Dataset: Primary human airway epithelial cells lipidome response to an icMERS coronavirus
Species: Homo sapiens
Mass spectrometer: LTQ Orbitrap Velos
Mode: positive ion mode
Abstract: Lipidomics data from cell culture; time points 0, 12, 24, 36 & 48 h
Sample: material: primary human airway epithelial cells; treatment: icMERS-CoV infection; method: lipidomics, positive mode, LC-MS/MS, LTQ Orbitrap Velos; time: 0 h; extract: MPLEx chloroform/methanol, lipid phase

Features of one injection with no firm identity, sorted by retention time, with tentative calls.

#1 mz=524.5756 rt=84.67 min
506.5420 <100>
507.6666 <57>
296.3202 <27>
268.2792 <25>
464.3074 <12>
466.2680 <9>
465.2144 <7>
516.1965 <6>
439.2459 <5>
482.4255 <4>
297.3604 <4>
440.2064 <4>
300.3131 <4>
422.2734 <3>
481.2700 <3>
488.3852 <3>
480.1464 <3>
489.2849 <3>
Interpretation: Best ion formula, uncertain: C35H74NO+.

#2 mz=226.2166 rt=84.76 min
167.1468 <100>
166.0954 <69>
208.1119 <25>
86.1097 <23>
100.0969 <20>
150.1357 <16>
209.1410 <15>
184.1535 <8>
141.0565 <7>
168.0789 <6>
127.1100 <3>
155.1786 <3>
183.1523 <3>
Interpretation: Best ion formula, uncertain: C14H28NO+. A better scan would help confirm this. Much of the strong signal is not assigned to this ion.

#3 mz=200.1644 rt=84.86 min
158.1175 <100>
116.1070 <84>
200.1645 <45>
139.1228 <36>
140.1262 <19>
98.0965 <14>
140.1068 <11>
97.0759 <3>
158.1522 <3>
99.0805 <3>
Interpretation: C11H22NO2+; most likely C11H21NO2 as [M+H]+. No structure assigned.
Peaks:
- 98.0965 C6H12N+ (loss of C5H10O2)
- 116.1070 C6H14NO+ (loss of C5H8O)
- 140.1068 C8H14NO+ (loss of C3H8O)
- 158.1175 C8H16NO2+ (loss of C3H6)
- 200.1645 C11H22NO2+ (precursor)

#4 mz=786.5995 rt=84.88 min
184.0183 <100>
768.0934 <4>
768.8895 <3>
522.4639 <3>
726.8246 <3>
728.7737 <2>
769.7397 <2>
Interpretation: Best ion formula, uncertain: C44H85NO8P+. Much of the strong signal is not assigned to this ion.

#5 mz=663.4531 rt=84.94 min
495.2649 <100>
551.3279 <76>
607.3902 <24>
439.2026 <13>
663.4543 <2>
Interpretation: Likely Tris(2,4-di-tert-butylphenyl)phosphate, CC(C)(C)c1ccc(OP(=O)(Oc2ccc(C(C)(C)C)cc2C(C)(C)C)Oc2ccc(C(C)(C)C)cc2C(C)(C)C)c(C(C)(C)C)c1 (C42H63O4P, [M+H]+). Likely class: Organic phosphoric acids and derivatives.
Peaks:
- 439.2026 C26H32O4P+
- 495.2649 C30H40O4P+ (loss of C12H24)
- 551.3279 C34H48O4P+ (loss of C8H16)
- 607.3902 C38H56O4P+ (loss of C4H8)
- 663.4543 C42H64O4P+ (precursor)
Chance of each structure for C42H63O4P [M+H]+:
- Tris(2,4-di-tert-butylphenyl)phosphate, CC(C)(C)c1ccc(OP(=O)(Oc2ccc(C(C)(C)C)cc2C(C)(C)C)Oc2ccc(C(C)(C)C)cc2C(C)(C)C)c(C(C)(C)C)c1 (0.80)
- tris(3,5-ditert-butylphenyl) phosphate, CC(C)(C)c1cc(OP(=O)(Oc2cc(C(C)(C)C)cc(C(C)(C)C)c2)Oc2cc(C(C)(C)C)cc(C(C)(C)C)c2)cc(C(C)(C)C)c1 (0.04)
- not listed (0.16)

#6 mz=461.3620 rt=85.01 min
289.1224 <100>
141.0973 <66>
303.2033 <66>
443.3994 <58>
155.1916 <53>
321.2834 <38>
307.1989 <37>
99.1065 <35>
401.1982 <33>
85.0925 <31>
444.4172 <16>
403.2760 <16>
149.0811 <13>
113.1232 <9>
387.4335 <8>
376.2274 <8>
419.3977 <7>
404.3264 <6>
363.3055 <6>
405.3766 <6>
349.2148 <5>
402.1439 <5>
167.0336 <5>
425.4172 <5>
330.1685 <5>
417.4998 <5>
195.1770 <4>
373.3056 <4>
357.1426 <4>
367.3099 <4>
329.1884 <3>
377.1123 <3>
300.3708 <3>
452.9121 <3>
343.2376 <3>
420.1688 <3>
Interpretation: Best ion formula, uncertain: C29H49O4+. A better scan would help confirm this. Much of the strong signal is not assigned to this ion.

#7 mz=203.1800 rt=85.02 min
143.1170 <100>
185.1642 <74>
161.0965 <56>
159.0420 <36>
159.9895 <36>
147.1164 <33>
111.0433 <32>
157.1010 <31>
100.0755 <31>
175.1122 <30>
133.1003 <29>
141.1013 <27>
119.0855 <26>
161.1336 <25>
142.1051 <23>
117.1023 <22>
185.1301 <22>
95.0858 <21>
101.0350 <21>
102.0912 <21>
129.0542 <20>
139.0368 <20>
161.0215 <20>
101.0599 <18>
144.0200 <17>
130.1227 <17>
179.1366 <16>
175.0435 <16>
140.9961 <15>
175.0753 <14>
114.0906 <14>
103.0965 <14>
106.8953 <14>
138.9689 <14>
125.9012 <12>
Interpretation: Losses from the precursor: C3H6 to 161.1336, C4H8 to 147.1164. By mass alone: 147.1164 C11H15+, 133.1003 C10H13+, 119.0855 C9H11+, 95.0858 C7H11+.

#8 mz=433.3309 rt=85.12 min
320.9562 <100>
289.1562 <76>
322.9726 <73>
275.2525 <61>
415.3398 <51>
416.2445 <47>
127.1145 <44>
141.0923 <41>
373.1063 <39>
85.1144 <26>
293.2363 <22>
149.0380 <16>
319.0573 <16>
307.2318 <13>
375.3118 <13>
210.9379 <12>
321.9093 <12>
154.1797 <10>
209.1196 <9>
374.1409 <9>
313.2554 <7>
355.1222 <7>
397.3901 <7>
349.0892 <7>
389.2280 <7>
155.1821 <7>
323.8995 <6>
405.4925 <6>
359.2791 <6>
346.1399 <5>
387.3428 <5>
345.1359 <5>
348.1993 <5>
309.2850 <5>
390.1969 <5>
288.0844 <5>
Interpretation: Best ion formula, uncertain: C27H45O4+. Much of the strong signal is not assigned to this ion.

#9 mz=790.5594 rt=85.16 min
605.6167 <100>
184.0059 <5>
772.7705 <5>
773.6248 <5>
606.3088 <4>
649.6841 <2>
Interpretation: Ion formula C42H81NO10P+; adduct and structure open. A better scan would help confirm this. Much of the strong signal is not assigned to this ion.

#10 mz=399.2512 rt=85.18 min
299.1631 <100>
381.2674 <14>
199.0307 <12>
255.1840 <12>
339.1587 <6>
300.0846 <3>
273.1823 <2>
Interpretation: [M+H]+ of C18H39O7P; a weak lead is Tri(butoxyethyl)phosphate, CCCCOCCOP(=O)(OCCOCCCC)OCCOCCCC or something close to it.
Peaks:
- 299.1631 C12H28O6P+ (loss of C6H12O)
Chance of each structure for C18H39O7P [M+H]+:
- Tri(butoxyethyl)phosphate, CCCCOCCOP(=O)(OCCOCCCC)OCCOCCCC (0.42)
- not listed (0.58)

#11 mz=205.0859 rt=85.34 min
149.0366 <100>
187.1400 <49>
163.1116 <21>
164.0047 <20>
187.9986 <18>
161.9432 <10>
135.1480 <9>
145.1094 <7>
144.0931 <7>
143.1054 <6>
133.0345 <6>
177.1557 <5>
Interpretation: Best ion formula, uncertain: C12H13O3+. A better scan would help confirm this. Much of the strong signal is not assigned to this ion.

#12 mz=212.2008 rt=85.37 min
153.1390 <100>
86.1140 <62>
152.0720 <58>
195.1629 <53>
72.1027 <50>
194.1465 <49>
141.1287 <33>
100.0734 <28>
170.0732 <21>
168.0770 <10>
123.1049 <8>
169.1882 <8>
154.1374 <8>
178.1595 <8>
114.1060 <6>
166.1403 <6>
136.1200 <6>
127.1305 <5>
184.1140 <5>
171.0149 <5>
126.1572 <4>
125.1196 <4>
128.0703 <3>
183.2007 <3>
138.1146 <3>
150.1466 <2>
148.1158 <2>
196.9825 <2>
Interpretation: Best ion formula, uncertain: C13H26NO+. Much of the strong signal is not assigned to this ion.

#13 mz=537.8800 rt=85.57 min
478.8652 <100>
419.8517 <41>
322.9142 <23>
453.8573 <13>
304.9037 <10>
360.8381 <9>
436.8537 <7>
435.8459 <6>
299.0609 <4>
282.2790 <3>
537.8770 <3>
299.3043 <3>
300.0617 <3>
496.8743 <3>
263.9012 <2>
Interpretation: Reads as inorganic or metal-containing ion.

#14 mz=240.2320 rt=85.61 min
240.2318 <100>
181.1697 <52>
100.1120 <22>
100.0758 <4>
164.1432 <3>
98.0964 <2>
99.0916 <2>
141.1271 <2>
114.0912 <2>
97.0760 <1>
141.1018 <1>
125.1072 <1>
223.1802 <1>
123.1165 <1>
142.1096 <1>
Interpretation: Best ion formula, uncertain: C15H30NO+.

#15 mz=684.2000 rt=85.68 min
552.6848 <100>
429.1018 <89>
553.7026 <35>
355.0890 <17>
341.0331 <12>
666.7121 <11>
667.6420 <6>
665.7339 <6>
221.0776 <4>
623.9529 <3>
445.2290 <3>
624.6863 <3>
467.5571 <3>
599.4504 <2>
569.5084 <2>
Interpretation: Reads as siloxane background ion. A better scan would help confirm this.

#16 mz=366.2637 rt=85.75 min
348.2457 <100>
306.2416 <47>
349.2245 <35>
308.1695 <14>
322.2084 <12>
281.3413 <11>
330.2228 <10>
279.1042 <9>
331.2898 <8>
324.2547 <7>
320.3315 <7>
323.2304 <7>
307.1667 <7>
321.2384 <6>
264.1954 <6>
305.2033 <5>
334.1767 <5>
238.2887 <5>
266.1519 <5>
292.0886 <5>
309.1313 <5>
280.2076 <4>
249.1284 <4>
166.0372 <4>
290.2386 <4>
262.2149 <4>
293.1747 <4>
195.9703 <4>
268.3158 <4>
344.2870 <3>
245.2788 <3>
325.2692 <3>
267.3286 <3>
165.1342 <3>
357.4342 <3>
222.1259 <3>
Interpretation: C21H36NO4+; most likely C21H35NO4 as [M+H]+. No structure assigned. Much of the strong signal is not assigned to this ion.
